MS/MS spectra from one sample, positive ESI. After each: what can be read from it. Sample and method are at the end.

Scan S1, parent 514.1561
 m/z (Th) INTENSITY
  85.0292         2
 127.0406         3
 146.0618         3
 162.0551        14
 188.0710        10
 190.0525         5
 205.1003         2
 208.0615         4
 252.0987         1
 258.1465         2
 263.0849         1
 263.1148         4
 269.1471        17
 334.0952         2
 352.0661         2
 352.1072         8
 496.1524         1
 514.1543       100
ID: Best ion formula, uncertain: C22H28NO13+. This scan alone may not settle the call. Estimated probability 0.83. Retention 1.0 min.

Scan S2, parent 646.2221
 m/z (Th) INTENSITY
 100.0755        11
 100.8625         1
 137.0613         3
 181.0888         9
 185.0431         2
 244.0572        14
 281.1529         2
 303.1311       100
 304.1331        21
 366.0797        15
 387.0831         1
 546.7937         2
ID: Candidate ion formulas, none certain: C34H36N3O8S+ (score 0.08, explains 93%). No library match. Retention 0.7 min.

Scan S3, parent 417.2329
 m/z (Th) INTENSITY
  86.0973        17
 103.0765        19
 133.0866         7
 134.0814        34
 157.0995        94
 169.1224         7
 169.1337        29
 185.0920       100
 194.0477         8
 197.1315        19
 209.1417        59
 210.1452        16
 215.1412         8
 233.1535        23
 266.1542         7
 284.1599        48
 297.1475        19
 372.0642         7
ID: Small ions: 169.1337 C9H17N2O+, 169.1224 C10H17O2+, 134.0814 C5H12NO3+, 133.0866 C6H13O3+. No confident formula. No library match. Retention 1.1 min.

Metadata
Organism or sample type: Zea mays
Mass spectrometer: Q-Exactive
Preparation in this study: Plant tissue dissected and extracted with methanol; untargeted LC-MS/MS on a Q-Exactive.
Treatment: untreated control
Material: corn plant tissue
Extract: methanol
Study: Corn-Bacillus Interaction V
MassIVE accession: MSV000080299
